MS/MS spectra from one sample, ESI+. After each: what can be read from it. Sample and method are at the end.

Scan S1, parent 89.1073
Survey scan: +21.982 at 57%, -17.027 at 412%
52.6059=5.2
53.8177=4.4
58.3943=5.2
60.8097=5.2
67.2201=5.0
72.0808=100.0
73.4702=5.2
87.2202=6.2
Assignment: Tentatively Putrescine, NCCCCN (C4H12N2, [M+H]+). This scan alone may not settle the call. (p = 0.56). Observed at 7.0 min. CE 40.
Chance of each structure for C4H12N2 [M+H]+: Putrescine, NCCCCN: 0.56 | other: 0.44
Peak assignments: 72.0808 C4H10N+ loss of NH3

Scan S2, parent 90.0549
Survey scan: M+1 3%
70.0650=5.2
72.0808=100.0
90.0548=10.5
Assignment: Composition C3H8NO2+; not identified further. Some main peaks are unassigned, so the spectrum may be mixed. Observed at 7.1 min. CE 40.

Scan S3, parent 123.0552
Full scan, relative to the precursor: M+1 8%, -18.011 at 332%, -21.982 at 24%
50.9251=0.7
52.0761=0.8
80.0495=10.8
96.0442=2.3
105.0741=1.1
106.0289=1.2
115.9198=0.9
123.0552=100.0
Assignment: [M+H]+ of C6H6N2O, probably Nicotinamide, NC(=O)c1cccnc1. Class: Pyridines and derivatives. (p = 0.85). Observed at 6.7 min. CE 40.
Chance of each structure for C6H6N2O [M+H]+: Nicotinamide, NC(=O)c1cccnc1: 0.85 | other: 0.15
Peak assignments: 80.0495 C5H6N+ loss of HNCO | 96.0442 C5H6NO+ loss of HCN | 106.0289 C6H4NO+ loss of NH3 | 123.0552 C6H7N2O+ (precursor)

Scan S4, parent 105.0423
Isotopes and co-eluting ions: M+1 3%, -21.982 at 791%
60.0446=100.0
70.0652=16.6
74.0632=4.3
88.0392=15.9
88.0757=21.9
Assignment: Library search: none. No formula scored well. By mass alone: 88.0392 C3H6NO2+, 60.0446 C2H6NO+. Observed at 7.2 min. CE 40.

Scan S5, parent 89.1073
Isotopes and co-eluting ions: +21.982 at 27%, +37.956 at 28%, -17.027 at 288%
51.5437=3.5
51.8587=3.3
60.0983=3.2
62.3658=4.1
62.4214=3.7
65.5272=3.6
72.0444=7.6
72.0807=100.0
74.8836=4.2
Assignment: C4H13N2+; most likely C4H12N2 as [M+H]+. No structure assigned. (p = 0.93). Observed at 7.2 min. CE 40.
Chance of each structure for C4H12N2 [M+H]+: Putrescine, NCCCCN: 0.16 | 1,1-Dimethylethylenediamine, CN(C)CCN: 0.06 | N-Ethylethylenediamine, CCNCCN: 0.04 | N'-methylpropane-1,3-diamine, CNCCCN: 0.04 | other: 0.70
Peak assignments: 72.0807 C4H10N+ loss of NH3

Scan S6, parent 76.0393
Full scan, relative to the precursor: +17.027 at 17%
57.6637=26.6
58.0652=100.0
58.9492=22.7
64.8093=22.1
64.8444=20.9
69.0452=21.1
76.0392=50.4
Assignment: Ion formula probably C2H6NO2+. Some main peaks are unassigned, so the spectrum may be mixed. Observed at 7.1 min. CE 40.

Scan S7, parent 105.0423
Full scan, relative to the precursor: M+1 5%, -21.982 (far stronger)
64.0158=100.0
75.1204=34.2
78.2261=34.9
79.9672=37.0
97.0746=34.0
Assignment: Ion formula probably C4H6N2Na+. Some main peaks are unassigned, so the spectrum may be mixed. Observed at 6.9 min. CE 40.

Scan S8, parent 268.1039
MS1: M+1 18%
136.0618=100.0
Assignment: C10H14N5O4+; most likely C10H13N5O4 as [M+H]+. No structure assigned. This scan alone may not settle the call. (p = 0.73). Observed at 7.1 min. CE 40.
Chance of each structure for C10H13N5O4 [M+H]+: Adenosine, Nc1ncnc2c1ncn2C1OC(CO)C(O)C1O: 0.32 | 2-(hydroxymethyl)-5-(2-imino-1H-purin-9-yl)oxolane-3,4-diol, N=c1nc2c(c[nH]1)ncn2C1OC(CO)C(O)C1O: 0.03 | other: 0.65
Peak assignments: 136.0618 C5H6N5+

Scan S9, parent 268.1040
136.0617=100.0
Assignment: Composition C10H14N5O4+; not identified further. (p = 0.99). Observed at 6.9 min. CE 40.
Chance of each structure for C10H13N5O4 [M+H]+: 2-(hydroxymethyl)-5-(2-imino-1H-purin-9-yl)oxolane-3,4-diol, N=c1nc2c(c[nH]1)ncn2C1OC(CO)C(O)C1O: 0.12 | Adenosine, Nc1ncnc2c1ncn2C1OC(CO)C(O)C1O: 0.09 | 2-(6-aminopurin-9-yl)oxane-3,4,5-triol, Nc1ncnc2c1ncn2C1OCC(O)C(O)C1O: 0.05 | Nc1nncc2c1ncn2C1OC(CO)C(O)C1O: 0.05 | other: 0.69
Peak assignments: 136.0617 C5H6N5+

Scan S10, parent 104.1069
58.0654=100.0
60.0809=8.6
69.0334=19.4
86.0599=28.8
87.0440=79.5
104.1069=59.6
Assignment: Tentatively Choline, C[N+](C)(C)CCO (C5H14NO, [M]+). The spectrum may be mixed. Observed at 7.2 min. CE 40.

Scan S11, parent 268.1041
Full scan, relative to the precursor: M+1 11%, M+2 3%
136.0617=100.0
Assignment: Composition C10H14N5O4+; not identified further. This scan alone may not settle the call. (p = 0.97). Observed at 7.3 min. CE 40.
Chance of each structure for C10H13N5O4 [M+H]+: 2-(hydroxymethyl)-5-(2-imino-1H-purin-9-yl)oxolane-3,4-diol, N=c1nc2c(c[nH]1)ncn2C1OC(CO)C(O)C1O: 0.24 | Adenosine, Nc1ncnc2c1ncn2C1OC(CO)C(O)C1O: 0.06 | other: 0.70
Peak assignments: 136.0617 C5H6N5+

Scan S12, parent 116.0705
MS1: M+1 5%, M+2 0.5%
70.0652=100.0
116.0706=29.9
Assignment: C5H10NO2+; most likely C5H9NO2 as [M+H]+. No structure assigned. This scan alone may not settle the call. (p = 0.87). Observed at 7.2 min. CE 40.
Peak assignments: 70.0652 C4H8N+ loss of CH2O2 | 116.0706 C5H10NO2+ (precursor)

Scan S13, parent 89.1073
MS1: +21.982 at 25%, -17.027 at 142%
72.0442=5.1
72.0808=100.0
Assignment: [M+H]+ of C4H12N2; a weak lead is Putrescine, NCCCCN or something close to it. Class: Organonitrogen compounds. (p = 0.62). Observed at 6.8 min. CE 40.
Chance of each structure for C4H12N2 [M+H]+: Putrescine, NCCCCN: 0.46 | other: 0.54
Peak assignments: 72.0808 C4H10N+ loss of NH3

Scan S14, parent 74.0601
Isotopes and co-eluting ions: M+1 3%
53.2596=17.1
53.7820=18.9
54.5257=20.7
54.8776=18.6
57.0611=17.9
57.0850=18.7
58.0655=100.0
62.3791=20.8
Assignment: Composition C3H8NO+; not identified further. Some main peaks are unassigned, so the spectrum may be mixed. Observed at 6.7 min. CE 40.

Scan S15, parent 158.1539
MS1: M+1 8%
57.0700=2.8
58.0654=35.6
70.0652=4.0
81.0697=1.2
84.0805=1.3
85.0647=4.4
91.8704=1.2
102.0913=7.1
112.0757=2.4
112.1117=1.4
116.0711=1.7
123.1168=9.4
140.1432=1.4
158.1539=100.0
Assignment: Tentatively 2,2,6,6-Tetramethyl-4-piperidinol, CC1(C)CC(O)CC(C)(C)N1 (C9H19NO, [M+H]+). (p = 0.59). Observed at 6.8 min. CE 40.
Chance of each structure for C9H19NO [M+H]+: 2,2,6,6-Tetramethyl-4-piperidinol, CC1(C)CC(O)CC(C)(C)N1: 0.59 | other: 0.41
Peak assignments: 57.0700 C4H9+ | 58.0654 C3H8N+ | 70.0652 C4H8N+ loss of C5H12O | 85.0647 C5H9O+ loss of C4H11N | 102.0913 C5H12NO+ loss of C4H8 | 123.1168 C9H15+ loss of H2O + NH3 | 158.1539 C9H20NO+ (precursor)

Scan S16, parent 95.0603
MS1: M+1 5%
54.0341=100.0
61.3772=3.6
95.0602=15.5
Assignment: Composition C5H7N2+; not identified further. This scan alone may not settle the call. (p = 0.97). Observed at 6.9 min. CE 40.
Peak assignments: 54.0341 C3H4N+ loss of C2H3N | 95.0602 C5H7N2+ (precursor)

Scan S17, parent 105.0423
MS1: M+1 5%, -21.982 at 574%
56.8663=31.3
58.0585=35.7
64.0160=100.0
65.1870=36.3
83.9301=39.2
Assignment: Ion formula probably C4H6N2Na+. Some main peaks are unassigned, so the spectrum may be mixed. Observed at 6.6 min. CE 40.

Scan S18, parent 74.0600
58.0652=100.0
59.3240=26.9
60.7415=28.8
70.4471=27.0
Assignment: Composition C3H8NO+; not identified further. This scan alone may not settle the call. Observed at 6.9 min. CE 40.

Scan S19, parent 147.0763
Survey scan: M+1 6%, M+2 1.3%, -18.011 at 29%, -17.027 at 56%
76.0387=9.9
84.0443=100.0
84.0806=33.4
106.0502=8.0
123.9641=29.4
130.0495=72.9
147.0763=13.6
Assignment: [M+H]+ of C5H10N2O3; a weak lead is Glutamine, NC(=O)CCC(N)C(=O)O or something close to it. Class: Carboxylic acids and derivatives. (p = 0.70). Observed at 7.2 min. CE 40.
Chance of each structure for C5H10N2O3 [M+H]+: Glutamine, NC(=O)CCC(N)C(=O)O: 0.46 | other: 0.54
Peak assignments: 76.0387 C2H6NO2+ loss of C3H5NO | 84.0443 C4H6NO+ loss of CH5NO2 | 106.0502 C3H8NO3+ loss of C2H3N | 130.0495 C5H8NO3+ loss of NH3 | 147.0763 C5H11N2O3+ (precursor)

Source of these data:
Species: Homo sapiens
Mass spectrometer: Thermo Q Exactive Plus Orbitrap
Material: tumor-infiltrating myeloid cells
Clinical group: glioblastoma
Run details: chromatography: HILIC; Water''s Xbridge amide (100 x 3mm, 3.5 um); treatment: Tumor
Title: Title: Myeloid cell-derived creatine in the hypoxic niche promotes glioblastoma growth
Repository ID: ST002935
